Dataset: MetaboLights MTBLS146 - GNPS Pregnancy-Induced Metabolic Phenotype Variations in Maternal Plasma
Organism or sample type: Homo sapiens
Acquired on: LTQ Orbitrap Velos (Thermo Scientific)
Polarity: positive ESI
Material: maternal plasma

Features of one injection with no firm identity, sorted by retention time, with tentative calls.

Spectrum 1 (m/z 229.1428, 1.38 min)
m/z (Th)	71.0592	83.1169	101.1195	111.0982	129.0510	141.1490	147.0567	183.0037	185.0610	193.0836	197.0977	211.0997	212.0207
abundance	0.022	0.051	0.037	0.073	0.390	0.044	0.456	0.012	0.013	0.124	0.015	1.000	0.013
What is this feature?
Ion formula C12H21O4+; adduct and structure open. This scan alone may not settle the call. Much of the strong signal is not assigned to this ion.

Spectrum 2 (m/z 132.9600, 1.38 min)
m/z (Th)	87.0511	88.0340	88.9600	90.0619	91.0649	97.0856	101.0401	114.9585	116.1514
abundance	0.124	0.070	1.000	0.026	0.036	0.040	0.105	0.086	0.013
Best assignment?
Likely inorganic or metal-containing ion. This scan alone may not settle the call. (p = 0.78)

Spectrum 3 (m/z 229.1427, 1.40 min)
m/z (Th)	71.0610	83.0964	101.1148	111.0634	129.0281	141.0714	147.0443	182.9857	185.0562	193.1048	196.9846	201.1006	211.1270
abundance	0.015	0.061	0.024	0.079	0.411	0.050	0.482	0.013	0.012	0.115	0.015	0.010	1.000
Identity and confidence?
Ion formula C12H21O4+; adduct and structure open. This scan alone may not settle the call. Much of the strong signal is not assigned to this ion.

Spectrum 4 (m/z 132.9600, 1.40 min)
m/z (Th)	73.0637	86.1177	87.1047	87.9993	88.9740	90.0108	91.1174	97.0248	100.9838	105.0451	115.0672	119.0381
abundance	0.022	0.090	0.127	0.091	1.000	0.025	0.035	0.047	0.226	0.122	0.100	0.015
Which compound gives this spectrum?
Likely inorganic or metal-containing ion. This scan alone may not settle the call. (p = 0.78)

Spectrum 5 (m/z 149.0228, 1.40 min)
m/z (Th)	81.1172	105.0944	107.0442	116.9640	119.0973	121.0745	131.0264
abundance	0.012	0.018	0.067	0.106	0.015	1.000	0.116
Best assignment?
Best ion formula, uncertain: C8H5O3+. This scan alone may not settle the call. Much of the strong signal is not assigned to this ion.

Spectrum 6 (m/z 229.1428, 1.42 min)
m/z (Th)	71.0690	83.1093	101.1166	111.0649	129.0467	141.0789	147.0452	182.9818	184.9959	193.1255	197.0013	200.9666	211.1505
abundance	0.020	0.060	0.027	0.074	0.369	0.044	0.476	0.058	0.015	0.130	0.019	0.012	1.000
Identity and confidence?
Best ion formula, uncertain: C12H21O4+. This scan alone may not settle the call. Much of the strong signal is not assigned to this ion.

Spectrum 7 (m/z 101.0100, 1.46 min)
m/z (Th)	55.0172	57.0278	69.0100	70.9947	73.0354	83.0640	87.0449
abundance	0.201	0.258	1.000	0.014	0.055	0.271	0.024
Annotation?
Likely inorganic or metal-containing ion. This scan alone may not settle the call. (p = 0.78)

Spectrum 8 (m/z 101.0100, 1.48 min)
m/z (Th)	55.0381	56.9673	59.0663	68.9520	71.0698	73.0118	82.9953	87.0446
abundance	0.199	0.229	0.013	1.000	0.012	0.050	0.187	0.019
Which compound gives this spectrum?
Likely inorganic or metal-containing ion. This scan alone may not settle the call. (p = 0.78)

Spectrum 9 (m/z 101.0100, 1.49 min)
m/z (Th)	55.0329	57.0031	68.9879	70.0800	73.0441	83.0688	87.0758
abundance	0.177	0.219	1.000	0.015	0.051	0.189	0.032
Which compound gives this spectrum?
Likely inorganic or metal-containing ion. This scan alone may not settle the call. (p = 0.78)

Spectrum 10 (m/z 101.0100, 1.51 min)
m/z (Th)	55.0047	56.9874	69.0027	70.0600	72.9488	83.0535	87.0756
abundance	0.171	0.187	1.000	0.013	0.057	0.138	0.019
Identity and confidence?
Likely inorganic or metal-containing ion. This scan alone may not settle the call. (p = 0.78)

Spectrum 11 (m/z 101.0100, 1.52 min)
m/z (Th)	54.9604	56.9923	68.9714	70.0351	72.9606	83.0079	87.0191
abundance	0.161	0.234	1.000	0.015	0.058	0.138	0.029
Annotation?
Likely inorganic or metal-containing ion. This scan alone may not settle the call. (p = 0.78)

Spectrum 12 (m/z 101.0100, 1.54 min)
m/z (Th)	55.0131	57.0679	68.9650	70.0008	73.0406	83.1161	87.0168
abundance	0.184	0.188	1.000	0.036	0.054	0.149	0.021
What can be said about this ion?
Likely inorganic or metal-containing ion. This scan alone may not settle the call. (p = 0.78)

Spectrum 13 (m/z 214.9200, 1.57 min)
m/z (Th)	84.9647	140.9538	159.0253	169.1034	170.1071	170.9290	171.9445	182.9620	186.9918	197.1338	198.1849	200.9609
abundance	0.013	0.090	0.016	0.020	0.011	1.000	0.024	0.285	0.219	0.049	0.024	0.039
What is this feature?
Likely inorganic or metal-containing ion. (p = 0.65)

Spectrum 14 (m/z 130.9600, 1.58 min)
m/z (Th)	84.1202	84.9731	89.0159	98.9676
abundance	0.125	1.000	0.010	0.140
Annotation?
Likely inorganic or metal-containing ion. (p = 0.65)

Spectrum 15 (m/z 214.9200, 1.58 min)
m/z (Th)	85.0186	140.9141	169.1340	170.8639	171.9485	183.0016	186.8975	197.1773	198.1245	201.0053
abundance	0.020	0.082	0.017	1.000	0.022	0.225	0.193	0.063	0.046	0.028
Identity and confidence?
Likely inorganic or metal-containing ion. This scan alone may not settle the call. (p = 0.78)

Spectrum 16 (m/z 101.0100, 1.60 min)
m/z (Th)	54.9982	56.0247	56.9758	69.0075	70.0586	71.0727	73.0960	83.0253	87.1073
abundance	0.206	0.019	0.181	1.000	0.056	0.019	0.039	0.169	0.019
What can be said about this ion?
Likely inorganic or metal-containing ion. This scan alone may not settle the call. (p = 0.78)

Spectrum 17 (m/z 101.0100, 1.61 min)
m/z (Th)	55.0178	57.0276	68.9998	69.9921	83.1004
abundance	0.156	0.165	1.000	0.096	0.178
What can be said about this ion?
Likely inorganic or metal-containing ion. This scan alone may not settle the call. (p = 0.78)

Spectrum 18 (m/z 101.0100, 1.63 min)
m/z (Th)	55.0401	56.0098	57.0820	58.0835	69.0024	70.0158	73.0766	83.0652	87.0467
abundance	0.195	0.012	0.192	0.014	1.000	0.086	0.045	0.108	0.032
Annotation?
Likely inorganic or metal-containing ion. This scan alone may not settle the call. (p = 0.78)

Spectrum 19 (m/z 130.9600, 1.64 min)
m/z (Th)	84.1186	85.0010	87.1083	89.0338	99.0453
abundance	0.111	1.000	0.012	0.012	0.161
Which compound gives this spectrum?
Likely inorganic or metal-containing ion. This scan alone may not settle the call. (p = 0.78)

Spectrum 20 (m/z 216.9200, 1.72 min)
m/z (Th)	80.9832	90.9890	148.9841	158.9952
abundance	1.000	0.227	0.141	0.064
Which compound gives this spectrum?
Likely inorganic or metal-containing ion. This scan alone may not settle the call. (p = 0.78)

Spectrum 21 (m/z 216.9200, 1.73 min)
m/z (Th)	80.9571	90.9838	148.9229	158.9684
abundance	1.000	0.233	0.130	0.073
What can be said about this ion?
Likely inorganic or metal-containing ion. This scan alone may not settle the call. (p = 0.78)

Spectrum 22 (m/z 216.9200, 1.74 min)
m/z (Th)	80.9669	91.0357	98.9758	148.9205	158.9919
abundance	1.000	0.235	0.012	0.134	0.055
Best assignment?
Likely inorganic or metal-containing ion. (p = 0.65)

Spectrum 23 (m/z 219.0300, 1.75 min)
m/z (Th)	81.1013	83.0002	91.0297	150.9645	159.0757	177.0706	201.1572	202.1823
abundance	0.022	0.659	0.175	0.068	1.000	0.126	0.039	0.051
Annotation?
Likely inorganic or metal-containing ion. This scan alone may not settle the call. (p = 0.78)

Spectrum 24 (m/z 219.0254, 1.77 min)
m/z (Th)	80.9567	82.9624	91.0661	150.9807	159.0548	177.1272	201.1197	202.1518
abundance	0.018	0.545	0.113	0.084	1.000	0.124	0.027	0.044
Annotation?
Likely inorganic or metal-containing ion. This scan alone may not settle the call. (p = 0.78)

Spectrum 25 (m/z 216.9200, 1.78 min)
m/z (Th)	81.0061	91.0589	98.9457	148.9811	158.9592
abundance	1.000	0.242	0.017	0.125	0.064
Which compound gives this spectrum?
Likely inorganic or metal-containing ion. This scan alone may not settle the call. (p = 0.78)

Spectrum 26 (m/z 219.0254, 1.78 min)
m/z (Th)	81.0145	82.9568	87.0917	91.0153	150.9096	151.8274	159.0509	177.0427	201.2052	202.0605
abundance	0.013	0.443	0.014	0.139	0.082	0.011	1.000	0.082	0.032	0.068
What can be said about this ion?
Likely inorganic or metal-containing ion. This scan alone may not settle the call. (p = 0.78)

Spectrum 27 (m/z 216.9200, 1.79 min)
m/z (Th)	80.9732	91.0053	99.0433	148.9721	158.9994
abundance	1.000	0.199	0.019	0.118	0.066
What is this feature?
Likely inorganic or metal-containing ion. This scan alone may not settle the call. (p = 0.78)

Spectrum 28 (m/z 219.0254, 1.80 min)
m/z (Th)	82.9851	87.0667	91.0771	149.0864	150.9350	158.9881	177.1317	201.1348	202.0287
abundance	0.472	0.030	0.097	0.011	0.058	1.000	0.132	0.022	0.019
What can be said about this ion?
Likely inorganic or metal-containing ion. (p = 0.80)

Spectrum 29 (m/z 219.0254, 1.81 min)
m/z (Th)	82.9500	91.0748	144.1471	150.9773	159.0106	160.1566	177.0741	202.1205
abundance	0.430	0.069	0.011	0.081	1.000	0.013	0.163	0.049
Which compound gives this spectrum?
Likely inorganic or metal-containing ion. This scan alone may not settle the call. (p = 0.78)
